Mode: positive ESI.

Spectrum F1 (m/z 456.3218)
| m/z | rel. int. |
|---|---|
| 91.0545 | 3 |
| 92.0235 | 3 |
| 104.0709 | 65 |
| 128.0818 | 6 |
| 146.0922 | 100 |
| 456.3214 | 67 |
Low-mass fragments fit 128.0818 C5H10N3O+, 104.0709 C4H10NO2+. RT = 4.2 min

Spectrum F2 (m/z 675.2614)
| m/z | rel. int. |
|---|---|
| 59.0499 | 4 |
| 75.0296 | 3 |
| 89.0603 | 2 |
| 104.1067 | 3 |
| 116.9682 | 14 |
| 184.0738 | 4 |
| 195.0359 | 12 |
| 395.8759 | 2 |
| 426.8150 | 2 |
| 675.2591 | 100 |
Ion formula probably C33H50KO8P2+. Another ion of the same compound would help confirm this. RT = 4.2 min

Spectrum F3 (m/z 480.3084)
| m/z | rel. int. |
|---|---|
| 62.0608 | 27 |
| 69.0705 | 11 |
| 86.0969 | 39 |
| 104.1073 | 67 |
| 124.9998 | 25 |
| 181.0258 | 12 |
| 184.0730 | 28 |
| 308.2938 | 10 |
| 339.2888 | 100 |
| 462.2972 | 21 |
The ion is C23H47NO7P+. Likely class: Glycerophospholipids. (p = 1.00). RT = 4.2 min.
Peak formulas, by exact mass: 184.0730 C5H15NO4P+; 181.0258 C5H10O5P+; 124.9998 C2H6O4P+; 104.1073 C5H14NO+; 86.0969 C5H12N+; 69.0705 C5H9+; 62.0608 C2H8NO+

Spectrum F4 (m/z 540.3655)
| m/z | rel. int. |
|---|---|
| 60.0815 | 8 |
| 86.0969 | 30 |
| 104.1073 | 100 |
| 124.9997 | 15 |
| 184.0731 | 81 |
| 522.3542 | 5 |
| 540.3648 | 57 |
Likely formula C26H54NO8P ([M+H]+, ion C26H55NO8P+). Likely class: Glycerophospholipids. (p = 0.95). RT = 4.2 min.
Peak formulas, by exact mass: 540.3648 C26H55NO8P+ precursor; 184.0731 C5H15NO4P+; 124.9997 C2H6O4P+; 104.1073 C5H14NO+; 86.0969 C5H12N+; 60.0815 C3H10N+

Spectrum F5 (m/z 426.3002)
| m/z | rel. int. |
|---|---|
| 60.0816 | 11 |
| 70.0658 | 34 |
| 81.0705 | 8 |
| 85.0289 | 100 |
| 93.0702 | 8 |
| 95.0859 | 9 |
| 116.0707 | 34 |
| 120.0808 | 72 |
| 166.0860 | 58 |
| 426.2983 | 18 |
Likely formula C27H39NO3 ([M+H]+, ion C27H40NO3+). Likely class: Carboxylic acids and derivatives. (p = 0.79). RT = 4.2 min.
Peak formulas, by exact mass: 426.2983 C27H40NO3+ precursor; 166.0860 C9H12NO2+; 120.0808 C8H10N+; 116.0707 C5H10NO2+; 95.0859 C7H11+; 93.0702 C7H9+; 85.0289 C4H5O2+; 81.0705 C6H9+; 70.0658 C4H8N+; 60.0816 C3H10N+

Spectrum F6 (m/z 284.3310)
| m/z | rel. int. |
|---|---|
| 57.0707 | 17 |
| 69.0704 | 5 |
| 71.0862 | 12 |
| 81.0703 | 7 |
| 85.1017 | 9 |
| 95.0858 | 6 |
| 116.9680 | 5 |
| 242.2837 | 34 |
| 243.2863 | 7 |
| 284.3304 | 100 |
The ion is C19H42N+. RT = 4.2 min

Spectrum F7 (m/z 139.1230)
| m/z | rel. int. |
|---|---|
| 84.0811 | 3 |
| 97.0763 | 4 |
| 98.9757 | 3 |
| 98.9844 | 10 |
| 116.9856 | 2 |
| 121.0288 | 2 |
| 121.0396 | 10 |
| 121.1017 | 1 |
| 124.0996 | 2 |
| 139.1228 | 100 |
Ion formula probably C8H15N2+. The call may need more than this one scan. RT = 4.2 min

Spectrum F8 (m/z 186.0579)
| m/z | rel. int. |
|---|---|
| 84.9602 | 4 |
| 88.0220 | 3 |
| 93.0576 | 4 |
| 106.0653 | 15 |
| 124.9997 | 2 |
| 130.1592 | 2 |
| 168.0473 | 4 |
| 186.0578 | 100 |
Ion formula probably C8H12NO2S+. (p = 0.62). RT = 4.2 min.
Peak formulas, by exact mass: 186.0578 C8H12NO2S+ precursor; 168.0473 C8H10NOS+ (loss of H2O); 106.0653 C7H8N+ (loss of CH4O2S); 93.0576 C6H7N+•; 88.0220 C3H6NS+ (loss of C5H6O2)

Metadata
Organism: Homo sapiens
Acquired on: Q-Exactive MS
Study design: Lipidomic profiling of human samples from a type 2 diabetes mellitus study measured on a Q-Exactive mass spectrometer.
Data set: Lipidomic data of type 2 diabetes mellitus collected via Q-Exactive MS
Tags: metabolomics
